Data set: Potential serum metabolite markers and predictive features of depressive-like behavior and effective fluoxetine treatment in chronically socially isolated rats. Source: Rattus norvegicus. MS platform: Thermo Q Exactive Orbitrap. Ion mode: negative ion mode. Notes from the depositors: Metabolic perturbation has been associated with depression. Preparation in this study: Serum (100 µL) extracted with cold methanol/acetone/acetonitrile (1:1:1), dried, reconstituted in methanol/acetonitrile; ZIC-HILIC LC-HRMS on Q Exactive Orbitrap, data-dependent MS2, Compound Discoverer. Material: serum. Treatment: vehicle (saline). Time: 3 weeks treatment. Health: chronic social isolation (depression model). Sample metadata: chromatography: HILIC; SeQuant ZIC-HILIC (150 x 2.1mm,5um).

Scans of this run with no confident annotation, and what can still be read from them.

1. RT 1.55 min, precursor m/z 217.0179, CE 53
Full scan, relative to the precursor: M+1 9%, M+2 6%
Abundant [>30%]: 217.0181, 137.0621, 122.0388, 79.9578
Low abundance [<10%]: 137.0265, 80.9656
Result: Likely formula C8H10O5S ([M-H]-, ion C8H9O5S-). Likely class: Organic sulfuric acids and derivatives. Confidence 0.87.
Peaks: 137.0621 C8H9O2- (loss of SO3) | 217.0181 C8H9O5S- (precursor)
Chance of each structure for C8H10O5S [M-H]-: 2-methoxy-4-methylphenol sulfate, COc1cc(C)ccc1OS(=O)(=O)O 30% | other 70%

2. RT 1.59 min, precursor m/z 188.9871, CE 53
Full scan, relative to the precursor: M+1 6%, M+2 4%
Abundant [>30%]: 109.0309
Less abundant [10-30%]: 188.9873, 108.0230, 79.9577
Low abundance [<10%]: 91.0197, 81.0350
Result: Likely formula C6H6O5S ([M-H]-, ion C6H5O5S-).

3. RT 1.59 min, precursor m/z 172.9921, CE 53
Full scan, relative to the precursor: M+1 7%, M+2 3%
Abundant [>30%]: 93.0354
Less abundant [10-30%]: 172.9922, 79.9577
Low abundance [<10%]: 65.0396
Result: Likely formula C6H6O4S ([M-H]-, ion C6H5O4S-). Confidence 0.87.
Peaks: 93.0354 C6H5O- (loss of SO3) | 172.9922 C6H5O4S- (precursor)
Chance of each structure for C6H6O4S [M-H]-: O-phenolsulfonic acid, O=S(=O)(O)c1ccccc1O 20% | Phenylsulfate, O=S(=O)(O)Oc1ccccc1 18% | Phenolsulfonic acid, O=S(=O)(O)c1ccc(O)cc1 9% | m-Phenolsulfonic acid, O=S(=O)(O)c1cccc(O)c1 9% | 4-oxocyclohexa-1,5-diene-1-sulfonic acid, O=C1C=CC(S(=O)(=O)O)=CC1 8% | other 36%

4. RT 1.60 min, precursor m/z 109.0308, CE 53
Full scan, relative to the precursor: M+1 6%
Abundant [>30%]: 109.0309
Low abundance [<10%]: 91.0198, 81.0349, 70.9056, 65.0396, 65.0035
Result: Losses from the precursor: H2O to 91.0198.

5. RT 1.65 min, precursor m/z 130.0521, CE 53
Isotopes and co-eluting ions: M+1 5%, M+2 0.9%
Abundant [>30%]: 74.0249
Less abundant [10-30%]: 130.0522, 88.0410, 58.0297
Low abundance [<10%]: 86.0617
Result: Losses from the precursor: C2H2O to 88.0410.

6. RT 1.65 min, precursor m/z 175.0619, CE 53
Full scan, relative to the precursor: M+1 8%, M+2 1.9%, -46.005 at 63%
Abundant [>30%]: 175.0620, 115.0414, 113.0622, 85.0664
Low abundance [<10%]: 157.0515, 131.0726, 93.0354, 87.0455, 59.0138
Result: Losses from the precursor: C2H4O2 to 115.0414.

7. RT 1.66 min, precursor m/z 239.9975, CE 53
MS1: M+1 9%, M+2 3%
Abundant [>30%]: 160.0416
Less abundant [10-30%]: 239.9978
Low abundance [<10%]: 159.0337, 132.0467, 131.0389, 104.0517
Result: Tentative composition C9H6NO5S-. Confidence 0.81.
Peaks: 132.0467 C8H6NO- | 160.0416 C9H6NO2- (loss of SO3) | 239.9978 C9H6NO5S- (precursor)

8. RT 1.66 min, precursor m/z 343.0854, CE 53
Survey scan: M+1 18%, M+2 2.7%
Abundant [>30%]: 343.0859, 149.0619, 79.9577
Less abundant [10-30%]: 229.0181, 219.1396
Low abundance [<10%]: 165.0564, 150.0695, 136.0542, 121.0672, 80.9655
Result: Likely formula C15H20O7S ([M-H]-, ion C15H19O7S-). Confidence 0.84.
Peaks: 80.9655 HO3S- | 121.0672 C8H9O- | 149.0619 C9H9O2- | 165.0564 C9H9O3- | 219.1396 C14H19O2- | 229.0181 C9H9O5S- | 343.0859 C15H19O7S- (precursor)
Chance of each structure for C15H20O7S [M-H]-: gamma-CEHC sulfate, Cc1c(OS(=O)(=O)O)cc2c(c1C)OC(C)(CCC(=O)O)CC2 50% | other 50%

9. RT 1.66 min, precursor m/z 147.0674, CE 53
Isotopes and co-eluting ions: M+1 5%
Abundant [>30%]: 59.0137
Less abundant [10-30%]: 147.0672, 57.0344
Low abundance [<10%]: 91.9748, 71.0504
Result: Tentative composition C6H11O4-. Confidence 0.88.
Peaks: 57.0344 C3H5O- (loss of C3H6O3) | 59.0137 C2H3O2- (loss of C4H8O2) | 71.0504 C4H7O- (loss of C2H4O3) | 147.0672 C6H11O4- (precursor)
Chance of each structure for C6H12O4 [M-H]-: Mevalonate, CC(O)(CCO)CC(=O)O 18% | hex-4-ene-1,2,3,4-tetrol, CC=C(O)C(O)C(O)CO 3% | other 79%

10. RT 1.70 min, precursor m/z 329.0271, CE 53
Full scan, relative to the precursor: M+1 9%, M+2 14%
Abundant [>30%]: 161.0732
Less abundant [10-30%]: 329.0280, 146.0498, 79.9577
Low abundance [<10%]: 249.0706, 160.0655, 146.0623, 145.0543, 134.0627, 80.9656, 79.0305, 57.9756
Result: Tentative composition C12H13N2O5S2-. Confidence 0.66.
Peaks: 79.0305 C4H3N2- | 146.0498 C8H6N2O-• | 146.0623 C9H8NO- | 161.0732 C9H9N2O- | 329.0280 C12H13N2O5S2- (precursor)

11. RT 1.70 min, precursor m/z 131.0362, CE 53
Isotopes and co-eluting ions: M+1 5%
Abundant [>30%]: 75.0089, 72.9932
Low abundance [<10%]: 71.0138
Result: No annotation.

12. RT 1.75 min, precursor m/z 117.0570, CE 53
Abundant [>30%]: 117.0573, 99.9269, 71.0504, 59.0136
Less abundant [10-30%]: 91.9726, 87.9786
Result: Unassigned.

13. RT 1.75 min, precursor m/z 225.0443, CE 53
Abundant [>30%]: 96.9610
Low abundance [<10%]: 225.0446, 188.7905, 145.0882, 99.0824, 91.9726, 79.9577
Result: Likely inorganic or metal-containing ion. Confidence 0.80.

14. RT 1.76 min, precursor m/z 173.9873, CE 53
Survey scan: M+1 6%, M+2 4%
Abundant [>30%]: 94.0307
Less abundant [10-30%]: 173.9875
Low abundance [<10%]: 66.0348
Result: Likely formula C5H5NO4S ([M-H]-, ion C5H4NO4S-). Confidence 0.88.
Peaks: 66.0348 C4H4N- | 94.0307 C5H4NO- (loss of SO3) | 173.9875 C5H4NO4S- (precursor)
Chance of each structure for C5H5NO4S [M-H]-: furan-2-ylmethylidenesulfamic acid, O=S(=O)(O)N=Cc1ccco1 7% | 2-oxopyridine-1-sulfonic acid, O=c1ccccn1S(=O)(=O)O 5% | other 88%

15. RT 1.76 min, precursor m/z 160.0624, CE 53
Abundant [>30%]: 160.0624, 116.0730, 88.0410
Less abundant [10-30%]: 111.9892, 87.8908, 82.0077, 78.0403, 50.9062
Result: Losses from the precursor: CO2 to 116.0730.

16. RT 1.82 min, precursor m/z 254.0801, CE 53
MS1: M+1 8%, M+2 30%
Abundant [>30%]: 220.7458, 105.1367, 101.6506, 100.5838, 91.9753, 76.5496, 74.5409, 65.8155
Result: Ion formula C9H17ClNO5-; adduct and structure open. A better scan would help confirm this. Some main peaks are unassigned, so the spectrum may be mixed.

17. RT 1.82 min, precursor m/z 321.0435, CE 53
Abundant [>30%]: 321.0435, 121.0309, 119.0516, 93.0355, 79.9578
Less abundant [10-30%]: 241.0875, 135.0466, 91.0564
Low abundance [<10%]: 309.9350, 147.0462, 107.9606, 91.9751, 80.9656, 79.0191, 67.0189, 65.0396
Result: Ion formula C15H13O6S-; adduct and structure open. The spectrum may be mixed.

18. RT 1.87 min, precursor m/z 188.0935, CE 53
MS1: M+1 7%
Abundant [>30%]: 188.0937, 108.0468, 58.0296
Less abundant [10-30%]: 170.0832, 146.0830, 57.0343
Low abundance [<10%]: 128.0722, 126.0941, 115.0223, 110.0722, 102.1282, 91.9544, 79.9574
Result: Likely formula C8H15NO4 ([M-H]-, ion C8H14NO4-). Likely class: Carboxylic acids and derivatives. Confidence 0.88.
Peaks: 57.0343 C3H5O- | 58.0296 C2H4NO- | 108.0468 C6H6NO- (loss of C2H8O3) | 128.0722 C6H10NO2- (loss of C2H4O2) | 146.0830 C6H12NO3- (loss of C2H2O) | 170.0832 C8H12NO3- (loss of H2O) | 188.0937 C8H14NO4- (precursor)

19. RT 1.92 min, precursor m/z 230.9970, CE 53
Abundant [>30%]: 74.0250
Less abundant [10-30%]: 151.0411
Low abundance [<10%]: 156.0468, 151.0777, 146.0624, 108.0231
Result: Tentative composition C8H7O6S-. Some main peaks are unassigned, so the spectrum may be mixed. The spectrum may be mixed.

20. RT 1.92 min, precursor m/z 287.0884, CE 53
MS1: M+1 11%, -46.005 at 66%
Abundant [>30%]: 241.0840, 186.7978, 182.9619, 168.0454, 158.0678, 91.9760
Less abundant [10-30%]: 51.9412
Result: Tentative composition C11H15N2O7-. A better scan would help confirm this.

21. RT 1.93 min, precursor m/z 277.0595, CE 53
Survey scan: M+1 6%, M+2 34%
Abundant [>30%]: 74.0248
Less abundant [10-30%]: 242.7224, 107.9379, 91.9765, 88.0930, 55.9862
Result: Tentative composition C7H17O9S-. A better scan would help confirm this. Some main peaks are unassigned, so the spectrum may be mixed.

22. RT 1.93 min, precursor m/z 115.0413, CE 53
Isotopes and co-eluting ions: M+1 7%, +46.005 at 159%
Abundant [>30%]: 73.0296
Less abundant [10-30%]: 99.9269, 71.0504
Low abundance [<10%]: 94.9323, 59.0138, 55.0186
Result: Likely formula C5H8O3 ([M-H]-, ion C5H7O3-). Confidence 0.70.
Peaks: 55.0186 C3H3O- (loss of C2H4O2) | 59.0138 C2H3O2- (loss of C3H4O) | 71.0504 C4H7O- (loss of CO2) | 73.0296 C3H5O2- (loss of C2H2O)
